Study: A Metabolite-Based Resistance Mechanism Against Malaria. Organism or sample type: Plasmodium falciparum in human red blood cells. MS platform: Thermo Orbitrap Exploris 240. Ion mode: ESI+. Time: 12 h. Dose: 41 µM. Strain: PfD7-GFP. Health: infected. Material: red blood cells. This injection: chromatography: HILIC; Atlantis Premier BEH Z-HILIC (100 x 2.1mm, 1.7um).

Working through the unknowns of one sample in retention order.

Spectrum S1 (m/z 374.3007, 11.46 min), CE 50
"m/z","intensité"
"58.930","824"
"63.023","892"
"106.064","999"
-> Best ion formula, uncertain: C19H40N3O4+. A better scan would help confirm this. The spectrum may be mixed.

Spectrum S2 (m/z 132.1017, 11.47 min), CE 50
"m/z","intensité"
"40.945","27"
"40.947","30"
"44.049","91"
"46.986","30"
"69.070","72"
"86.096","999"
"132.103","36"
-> [M+H]+ of C6H13NO2; probably Leucine, CC(C)CC(N)C(=O)O or a near isomer. Likely class: Carboxylic acids and derivatives.
Assigned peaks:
  44.049: C2H6N+
  69.070: C5H9+
  86.096: C5H12N+
  132.103: precursor
Possible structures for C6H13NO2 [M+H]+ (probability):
  Leucine, CC(C)CC(N)C(=O)O (0.82)
  something else (0.18)

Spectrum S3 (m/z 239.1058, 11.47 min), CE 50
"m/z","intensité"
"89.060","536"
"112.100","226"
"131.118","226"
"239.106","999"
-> [M+H]+ of C8H18N2O4S, probably 4-(2-Hydroxyethyl)-1-piperazineethanesulfonic acid, O=S(=O)(O)CCN1CCN(CCO)CC1. Likely class: Diazinanes. A better scan would help confirm this. The spectrum may be mixed.
Assigned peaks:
  89.060: C4H9O2+
  131.118: C6H15N2O+ from *N1CCN(CCO)CC1
  239.106: precursor
Possible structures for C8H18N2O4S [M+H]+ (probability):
  4-(2-Hydroxyethyl)-1-piperazineethanesulfonic acid, O=S(=O)(O)CCN1CCN(CCO)CC1 (0.89)
  something else (0.11)

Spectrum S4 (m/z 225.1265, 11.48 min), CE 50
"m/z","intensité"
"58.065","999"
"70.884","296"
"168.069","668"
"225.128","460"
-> C8H21N2O3S+; most likely C8H20N2O3S as [M+H]+. No structure assigned.
Assigned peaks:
  58.065: C3H8N+
  168.069: C5H14NO3S+
  225.128: precursor

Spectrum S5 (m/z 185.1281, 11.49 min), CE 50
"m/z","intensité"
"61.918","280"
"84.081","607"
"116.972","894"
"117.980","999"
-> The ion is C9H17N2O2+. A better scan would help confirm this. Much of the strong signal is not assigned to this ion. The spectrum may be mixed.

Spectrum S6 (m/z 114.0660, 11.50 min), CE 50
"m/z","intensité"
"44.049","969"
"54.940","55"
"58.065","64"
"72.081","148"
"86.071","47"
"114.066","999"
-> [M+H]+ of C4H7N3O, probably Creatinine, CN1CC(=O)NC1=N.
Assigned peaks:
  44.049: C2H6N+
  58.065: C3H8N+
  86.071: C3H8N3+
  114.066: precursor
Possible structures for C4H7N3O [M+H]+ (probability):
  Creatinine, CN1CC(=O)NC1=N (0.87)
  something else (0.13)

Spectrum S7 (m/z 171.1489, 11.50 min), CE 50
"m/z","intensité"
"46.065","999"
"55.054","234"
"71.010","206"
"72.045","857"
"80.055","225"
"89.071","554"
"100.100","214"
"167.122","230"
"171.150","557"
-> [M+H]+ of C9H18N2O, probably 3-Cyclohexyl-1,1-dimethylurea, CN(C)C(=O)NC1CCCCC1.
Assigned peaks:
  46.065: C2H8N+
  55.054: C4H7+
  72.045: C3H6NO+
  89.071: C3H9N2O+
  171.150: precursor
Possible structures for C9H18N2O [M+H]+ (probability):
  3-Cyclohexyl-1,1-dimethylurea, CN(C)C(=O)NC1CCCCC1 (0.89)
  something else (0.11)

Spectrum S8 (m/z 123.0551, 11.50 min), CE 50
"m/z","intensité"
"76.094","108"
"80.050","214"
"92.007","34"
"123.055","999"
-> C6H7N2O+; most likely C6H6N2O as [M+H]+. No structure assigned.
Assigned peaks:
  80.050: C5H6N+
  123.055: precursor
Possible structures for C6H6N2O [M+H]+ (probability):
  Nicotinamide, NC(=O)c1cccnc1 (0.43)
  Isonicotinamide, NC(=O)c1ccncc1 (0.09)
  4H-pyrrolo[1,2-e][1,2,5]oxadiazine, C1=NOc2cccn2C1 (0.06)
  something else (0.42)

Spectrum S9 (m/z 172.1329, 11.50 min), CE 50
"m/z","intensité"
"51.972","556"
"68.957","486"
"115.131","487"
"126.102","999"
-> The ion is C9H18NO2+. Much of the strong signal is not assigned to this ion.

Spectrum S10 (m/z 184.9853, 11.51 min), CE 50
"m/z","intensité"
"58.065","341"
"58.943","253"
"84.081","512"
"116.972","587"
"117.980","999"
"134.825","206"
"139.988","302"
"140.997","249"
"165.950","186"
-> Likely inorganic or metal-containing ion. A better scan would help confirm this.

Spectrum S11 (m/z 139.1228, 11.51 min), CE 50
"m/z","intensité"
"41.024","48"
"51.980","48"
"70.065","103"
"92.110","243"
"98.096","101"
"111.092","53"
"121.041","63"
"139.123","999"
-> The ion is C8H15N2+.

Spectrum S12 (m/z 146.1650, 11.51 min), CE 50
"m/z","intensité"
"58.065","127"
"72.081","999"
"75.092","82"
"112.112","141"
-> [M+H]+ of C7H19N3; probably spermidine, NCCCCNCCCN or a near isomer.
Assigned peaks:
  58.065: C3H8N+
  72.081: C4H10N+
  75.092: C3H11N2+
Possible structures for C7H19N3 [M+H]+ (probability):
  spermidine, NCCCCNCCCN (0.49)
  something else (0.51)

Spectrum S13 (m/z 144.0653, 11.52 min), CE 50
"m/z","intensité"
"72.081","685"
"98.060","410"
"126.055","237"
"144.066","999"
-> C6H10NO3+; most likely C6H9NO3 as [M+H]+. No structure assigned. The spectrum may be mixed.
Assigned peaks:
  72.081: C4H10N+
  98.060: C5H8NO+
  126.055: C6H8NO2+
  144.066: precursor
Possible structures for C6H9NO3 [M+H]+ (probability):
  Trimethadione, CN1C(=O)OC(C)(C)C1=O (0.23)
  something else (0.77)

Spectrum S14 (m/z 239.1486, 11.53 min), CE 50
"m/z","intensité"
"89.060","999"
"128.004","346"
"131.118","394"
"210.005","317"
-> Best ion formula, uncertain: C10H23O6+.

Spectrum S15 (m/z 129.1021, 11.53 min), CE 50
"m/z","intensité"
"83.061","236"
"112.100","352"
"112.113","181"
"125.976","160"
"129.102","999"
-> C6H13N2O+; most likely C6H12N2O as [M+H]+. No structure assigned.
Assigned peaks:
  83.061: C4H7N2+
  129.102: precursor
Possible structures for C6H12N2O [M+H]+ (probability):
  N-(3,4,5,6-tetrahydro-2H-azepin-7-yl)hydroxylamine, ONC1=NCCCCC1 (0.10)
  something else (0.90)
